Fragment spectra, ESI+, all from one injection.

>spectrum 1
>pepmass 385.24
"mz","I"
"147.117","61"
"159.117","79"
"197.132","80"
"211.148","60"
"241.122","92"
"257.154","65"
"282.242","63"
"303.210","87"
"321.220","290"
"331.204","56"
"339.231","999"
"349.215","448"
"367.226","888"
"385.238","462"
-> Low-mass fragments fit 159.117 C12H15+, 147.117 C11H15+. No confident formula. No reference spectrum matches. tR 291 s.

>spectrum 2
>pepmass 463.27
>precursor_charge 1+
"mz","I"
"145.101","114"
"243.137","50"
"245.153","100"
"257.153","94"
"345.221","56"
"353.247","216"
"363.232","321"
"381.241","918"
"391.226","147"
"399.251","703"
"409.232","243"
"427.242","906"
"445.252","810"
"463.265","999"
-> Low-mass fragments fit 145.101 C11H13+. No confident formula. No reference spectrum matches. tR 292 s.

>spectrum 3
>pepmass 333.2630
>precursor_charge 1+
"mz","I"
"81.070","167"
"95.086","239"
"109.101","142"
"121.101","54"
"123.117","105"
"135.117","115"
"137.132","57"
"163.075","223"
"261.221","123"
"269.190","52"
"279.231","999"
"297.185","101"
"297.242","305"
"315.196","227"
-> Low-mass fragments fit 135.117 C10H15+, 123.117 C9H15+, 121.101 C9H13+, 109.101 C8H13+, 95.086 C7H11+, 81.070 C6H9+. No confident formula. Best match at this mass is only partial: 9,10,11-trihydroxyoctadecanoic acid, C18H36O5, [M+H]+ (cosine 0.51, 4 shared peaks). tR 297 s.

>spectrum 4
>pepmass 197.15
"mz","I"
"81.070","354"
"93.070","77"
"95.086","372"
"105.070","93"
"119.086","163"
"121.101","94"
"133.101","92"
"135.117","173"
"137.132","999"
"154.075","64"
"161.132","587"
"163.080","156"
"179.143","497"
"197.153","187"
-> No confident formula. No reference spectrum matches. tR 300 s.

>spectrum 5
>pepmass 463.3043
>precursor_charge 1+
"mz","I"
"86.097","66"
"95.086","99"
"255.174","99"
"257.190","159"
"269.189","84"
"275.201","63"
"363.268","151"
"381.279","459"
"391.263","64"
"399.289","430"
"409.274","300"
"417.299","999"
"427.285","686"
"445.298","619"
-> Low-mass fragments fit 95.086 C7H11+, 86.097 C5H12N+. No confident formula. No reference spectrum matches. tR 301 s.

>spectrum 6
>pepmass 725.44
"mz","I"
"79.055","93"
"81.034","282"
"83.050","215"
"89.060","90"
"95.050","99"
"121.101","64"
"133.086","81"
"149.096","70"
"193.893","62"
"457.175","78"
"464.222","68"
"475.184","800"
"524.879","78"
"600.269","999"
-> Low-mass fragments fit 133.086 C6H13O3+, 121.101 C9H13+, 95.050 C6H7O+, 89.060 C4H9O2+, 83.050 C5H7O+, 81.034 C5H5O+, 79.055 C6H7+. No confident formula. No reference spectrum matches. tR 302 s.

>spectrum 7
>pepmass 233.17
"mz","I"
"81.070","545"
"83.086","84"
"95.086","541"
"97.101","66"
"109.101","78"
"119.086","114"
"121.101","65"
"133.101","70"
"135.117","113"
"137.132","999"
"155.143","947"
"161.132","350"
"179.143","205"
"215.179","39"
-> Low-mass fragments fit 155.143 C10H19O+, 97.101 C7H13+, 83.086 C6H11+. No confident formula. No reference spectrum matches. tR 302 s.

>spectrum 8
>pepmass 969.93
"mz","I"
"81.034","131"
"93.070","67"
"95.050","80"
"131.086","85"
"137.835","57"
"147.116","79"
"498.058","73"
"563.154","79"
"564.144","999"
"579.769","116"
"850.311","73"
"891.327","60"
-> Low-mass fragments fit 147.116 C11H15+, 131.086 C10H11+, 95.050 C6H7O+, 93.070 C7H9+. No confident formula. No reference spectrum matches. tR 307 s.

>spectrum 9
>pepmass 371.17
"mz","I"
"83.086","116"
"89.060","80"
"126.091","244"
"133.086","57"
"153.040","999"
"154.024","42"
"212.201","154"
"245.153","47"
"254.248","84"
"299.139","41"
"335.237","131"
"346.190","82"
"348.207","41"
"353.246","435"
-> Low-mass fragments fit 133.086 C6H13O3+, 126.091 C7H12NO+, 89.060 C4H9O2+, 83.086 C6H11+. No confident formula. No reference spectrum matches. tR 311 s.

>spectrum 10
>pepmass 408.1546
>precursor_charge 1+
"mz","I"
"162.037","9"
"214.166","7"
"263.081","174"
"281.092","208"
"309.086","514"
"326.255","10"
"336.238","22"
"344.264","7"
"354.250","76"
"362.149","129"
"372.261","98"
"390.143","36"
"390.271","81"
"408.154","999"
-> No confident formula. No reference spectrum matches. tR 313 s.

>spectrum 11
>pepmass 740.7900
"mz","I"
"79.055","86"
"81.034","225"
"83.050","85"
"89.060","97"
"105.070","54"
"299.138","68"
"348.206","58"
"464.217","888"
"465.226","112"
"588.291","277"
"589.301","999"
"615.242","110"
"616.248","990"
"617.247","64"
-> Low-mass fragments fit 105.070 C8H9+, 89.060 C4H9O2+, 83.050 C5H7O+, 81.034 C5H5O+. No confident formula. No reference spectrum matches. tR 314 s.

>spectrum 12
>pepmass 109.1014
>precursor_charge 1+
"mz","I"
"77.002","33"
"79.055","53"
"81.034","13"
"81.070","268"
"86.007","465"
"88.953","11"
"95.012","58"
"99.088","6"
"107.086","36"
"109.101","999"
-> Low-mass fragments fit 107.086 C8H11+, 81.070 C6H9+, 79.055 C6H7+. No confident formula. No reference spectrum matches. tR 319 s.

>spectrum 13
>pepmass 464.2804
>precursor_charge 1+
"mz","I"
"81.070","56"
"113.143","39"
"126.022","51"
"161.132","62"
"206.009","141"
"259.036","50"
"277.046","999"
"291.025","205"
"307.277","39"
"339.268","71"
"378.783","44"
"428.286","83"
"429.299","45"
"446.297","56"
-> Low-mass fragments fit 161.132 C12H17+, 81.070 C6H9+. No confident formula. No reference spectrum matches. tR 319 s.

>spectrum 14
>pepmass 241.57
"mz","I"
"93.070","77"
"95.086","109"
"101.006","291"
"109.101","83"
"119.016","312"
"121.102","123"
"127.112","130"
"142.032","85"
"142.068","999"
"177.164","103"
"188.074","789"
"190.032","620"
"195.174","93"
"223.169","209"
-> No confident formula. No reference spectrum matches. tR 320 s.

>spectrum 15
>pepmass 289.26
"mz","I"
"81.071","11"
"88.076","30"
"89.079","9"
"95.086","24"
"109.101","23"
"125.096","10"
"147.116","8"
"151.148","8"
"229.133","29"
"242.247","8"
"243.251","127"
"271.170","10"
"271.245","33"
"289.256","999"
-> Low-mass fragments fit 151.148 C11H19+, 109.101 C8H13+, 95.086 C7H11+, 88.076 C4H10NO+, 81.071 C6H9+. No confident formula. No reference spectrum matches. tR 323 s.

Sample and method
Sample origin: Homo sapiens
MS platform: Q Exactive
Study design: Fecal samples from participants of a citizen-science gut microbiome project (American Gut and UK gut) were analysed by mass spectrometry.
Material: feces
Method: Q Exactive
Title: AMG SeedGrant
MassIVE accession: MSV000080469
